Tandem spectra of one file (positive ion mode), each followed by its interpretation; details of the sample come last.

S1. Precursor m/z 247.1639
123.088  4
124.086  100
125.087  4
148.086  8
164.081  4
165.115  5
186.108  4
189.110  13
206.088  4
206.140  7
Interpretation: Composition C12H19N6+; not identified further. This scan alone may not settle the call. Confidence 0.93. RT 876 s.
Peak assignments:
- 206.140: C10H16N5+ loss of C2H3N
- 148.086: C8H10N3+ loss of C4H9N3
- 124.086: C6H10N3+

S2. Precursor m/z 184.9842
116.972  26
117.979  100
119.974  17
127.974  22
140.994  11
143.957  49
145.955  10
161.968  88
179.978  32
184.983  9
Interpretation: Reads as inorganic or metal-containing ion. Confidence 0.80. RT 882 s.

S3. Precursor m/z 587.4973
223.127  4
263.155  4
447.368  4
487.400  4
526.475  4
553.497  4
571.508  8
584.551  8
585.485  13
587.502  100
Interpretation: Tentative composition C38H67O4+. This scan alone may not settle the call. RT 861 s.

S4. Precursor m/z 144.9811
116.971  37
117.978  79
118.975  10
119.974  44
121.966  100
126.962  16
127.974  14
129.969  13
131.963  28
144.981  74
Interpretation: Reads as inorganic or metal-containing ion. Confidence 0.80. RT 881 s.

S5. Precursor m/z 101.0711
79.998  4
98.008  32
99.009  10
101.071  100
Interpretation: Composition C4H9N2O+; not identified further. This scan alone may not settle the call. RT 880 s.

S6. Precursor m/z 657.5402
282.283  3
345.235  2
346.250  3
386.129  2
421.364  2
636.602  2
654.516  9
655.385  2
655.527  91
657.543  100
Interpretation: Tentative composition C40H74NaO5+. This scan alone may not settle the call. RT 869 s.

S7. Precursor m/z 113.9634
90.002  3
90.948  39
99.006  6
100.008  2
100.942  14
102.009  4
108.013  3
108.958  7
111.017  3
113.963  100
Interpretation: Reads as inorganic or metal-containing ion. Confidence 0.80. RT 884 s.

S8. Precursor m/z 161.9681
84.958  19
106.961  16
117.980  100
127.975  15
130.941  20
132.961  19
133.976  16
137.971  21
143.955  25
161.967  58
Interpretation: Reads as inorganic or metal-containing ion. This scan alone may not settle the call. Confidence 0.78. RT 883 s.

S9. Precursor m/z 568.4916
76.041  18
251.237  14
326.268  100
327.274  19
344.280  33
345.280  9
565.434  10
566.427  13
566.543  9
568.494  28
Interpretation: Tentatively CC(C)CCCCCCCCCCCC(=O)OC(CCCCCCCCCCCC(C)C)CC(=O)NCC(=O)O or a related isomer (C34H65NO5, [M+H]+). Likely class: Carboxylic acids and derivatives. Confidence 0.54. RT 819 s.
Chance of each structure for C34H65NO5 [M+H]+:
- CC(C)CCCCCCCCCCCC(=O)OC(CCCCCCCCCCCC(C)C)CC(=O)NCC(=O)O, p=0.54
- CCCCCCCCCCCCCCC(CC(=O)NCC(=O)O)OC(=O)CCCCCCCCCCCC(C)C, p=0.05
- none of these, p=0.41
Peak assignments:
- 568.494: C34H66NO5+ (precursor)
- 344.280: C19H38NO4+
- 326.268: C19H36NO3+
- 251.237: C17H31O+
- 76.041: C2H6NO2+

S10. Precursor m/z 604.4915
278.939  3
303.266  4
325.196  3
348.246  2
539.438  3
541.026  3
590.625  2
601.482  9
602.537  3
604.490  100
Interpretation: Not annotated. RT 848 s.

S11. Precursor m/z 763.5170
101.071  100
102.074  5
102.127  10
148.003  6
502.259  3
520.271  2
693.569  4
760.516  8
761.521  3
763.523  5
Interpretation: Small ions: 102.127 C6H16N+, 101.071 C4H9N2O+. RT 875 s.

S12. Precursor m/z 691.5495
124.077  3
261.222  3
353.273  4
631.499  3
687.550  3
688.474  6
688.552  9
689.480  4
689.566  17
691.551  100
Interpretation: Unknown. RT 835 s.

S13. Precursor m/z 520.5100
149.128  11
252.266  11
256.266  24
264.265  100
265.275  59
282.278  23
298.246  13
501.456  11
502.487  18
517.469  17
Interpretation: Ranked ion formulas (unconfirmed): C34H66NO2+, score 0.28. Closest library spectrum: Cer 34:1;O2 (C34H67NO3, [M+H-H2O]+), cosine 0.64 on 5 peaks; too weak to name it. RT 827 s.

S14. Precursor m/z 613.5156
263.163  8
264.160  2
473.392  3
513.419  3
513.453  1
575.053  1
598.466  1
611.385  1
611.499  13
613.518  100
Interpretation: Tentative composition C40H69O4+. This scan alone may not settle the call. RT 866 s.

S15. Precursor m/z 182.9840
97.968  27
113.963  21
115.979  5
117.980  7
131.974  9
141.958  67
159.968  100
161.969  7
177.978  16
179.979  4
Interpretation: Reads as inorganic or metal-containing ion. Confidence 0.80. RT 884 s.

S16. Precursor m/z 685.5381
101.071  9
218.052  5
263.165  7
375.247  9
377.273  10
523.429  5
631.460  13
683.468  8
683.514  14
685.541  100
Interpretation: Small ions: 101.071 C4H9N2O+. RT 823 s.

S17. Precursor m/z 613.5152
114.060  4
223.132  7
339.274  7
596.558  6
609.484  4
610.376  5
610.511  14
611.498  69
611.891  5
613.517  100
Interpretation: Tentative composition C40H69O4+. This scan alone may not settle the call. RT 842 s.

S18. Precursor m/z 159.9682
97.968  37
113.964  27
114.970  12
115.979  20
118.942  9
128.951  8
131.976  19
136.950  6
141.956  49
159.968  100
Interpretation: Reads as inorganic or metal-containing ion. Confidence 0.80. RT 888 s.

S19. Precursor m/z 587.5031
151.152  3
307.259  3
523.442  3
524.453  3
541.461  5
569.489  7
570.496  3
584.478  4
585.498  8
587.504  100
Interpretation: Tentative composition C38H67O4+. This scan alone may not settle the call. RT 816 s.

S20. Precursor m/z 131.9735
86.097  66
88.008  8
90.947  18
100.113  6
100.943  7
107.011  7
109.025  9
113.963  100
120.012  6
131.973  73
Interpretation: Probably not a sample metabolite as such: iron adduct ion, FeC2H6NO2+. Confidence 0.95. RT 889 s.

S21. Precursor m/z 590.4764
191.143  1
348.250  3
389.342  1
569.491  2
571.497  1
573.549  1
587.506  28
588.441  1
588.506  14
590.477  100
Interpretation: Tentative composition C36H64NO5+. This scan alone may not settle the call. RT 819 s.

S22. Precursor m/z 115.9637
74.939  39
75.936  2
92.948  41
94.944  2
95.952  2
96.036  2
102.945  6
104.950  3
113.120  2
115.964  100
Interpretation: Reads as inorganic or metal-containing ion. Confidence 0.80. RT 882 s.

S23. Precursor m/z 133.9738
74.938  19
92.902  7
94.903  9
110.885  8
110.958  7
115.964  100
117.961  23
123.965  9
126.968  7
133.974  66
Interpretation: Reads as inorganic or metal-containing ion. Confidence 0.80. RT 881 s.

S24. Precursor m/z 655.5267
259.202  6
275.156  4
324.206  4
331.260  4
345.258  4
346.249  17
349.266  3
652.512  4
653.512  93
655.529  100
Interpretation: Tentative composition C42H71O5+. This scan alone may not settle the call. RT 825 s.

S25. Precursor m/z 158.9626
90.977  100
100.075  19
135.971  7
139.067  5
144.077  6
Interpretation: Probably not a sample metabolite as such: salt cluster ion, C2H2O4Na3+. This scan alone may not settle the call. Confidence 0.95. RT 863 s.

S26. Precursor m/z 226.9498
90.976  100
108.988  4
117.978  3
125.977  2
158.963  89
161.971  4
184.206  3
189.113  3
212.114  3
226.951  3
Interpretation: Probably not a sample metabolite as such: salt cluster ion, C3H3O6Na4+. This scan alone may not settle the call. Confidence 0.95. RT 877 s.

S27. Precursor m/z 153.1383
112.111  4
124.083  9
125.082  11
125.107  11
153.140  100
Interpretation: Tentative composition C9H17N2+. RT 821 s.

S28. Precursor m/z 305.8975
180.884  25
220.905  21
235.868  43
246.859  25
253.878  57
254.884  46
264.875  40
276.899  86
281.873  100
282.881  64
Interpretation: Reads as inorganic or metal-containing ion. This scan alone may not settle the call. Confidence 0.78. RT 891 s.

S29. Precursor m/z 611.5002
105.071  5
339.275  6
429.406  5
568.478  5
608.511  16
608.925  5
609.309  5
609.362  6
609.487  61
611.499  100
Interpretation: Tentative composition C38H68NaO4+. This ion alone may not settle the call. RT 839 s.

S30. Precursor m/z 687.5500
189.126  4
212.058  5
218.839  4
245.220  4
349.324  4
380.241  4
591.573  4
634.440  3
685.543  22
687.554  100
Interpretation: Not annotated. RT 856 s.

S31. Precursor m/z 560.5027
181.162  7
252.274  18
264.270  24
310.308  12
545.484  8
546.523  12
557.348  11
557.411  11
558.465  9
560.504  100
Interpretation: Composition C36H66NO3+; not identified further. This scan alone may not settle the call. RT 828 s.

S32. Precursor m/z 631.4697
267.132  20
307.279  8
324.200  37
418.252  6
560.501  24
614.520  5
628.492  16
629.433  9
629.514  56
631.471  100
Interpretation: Tentative composition C40H64NaO4+. This ion alone may not settle the call. RT 823 s.

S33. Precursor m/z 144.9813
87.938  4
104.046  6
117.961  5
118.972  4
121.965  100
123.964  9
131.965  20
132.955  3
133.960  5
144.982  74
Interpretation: Reads as inorganic or metal-containing ion. Confidence 0.80. RT 851 s.

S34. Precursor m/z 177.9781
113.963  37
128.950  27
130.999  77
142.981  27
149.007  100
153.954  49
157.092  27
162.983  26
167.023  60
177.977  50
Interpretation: Losses from the precursor: CH2O2 + H2O to 113.963. RT 892 s.

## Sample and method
Species: Mus musculus
Acquired on: maXis
Preparation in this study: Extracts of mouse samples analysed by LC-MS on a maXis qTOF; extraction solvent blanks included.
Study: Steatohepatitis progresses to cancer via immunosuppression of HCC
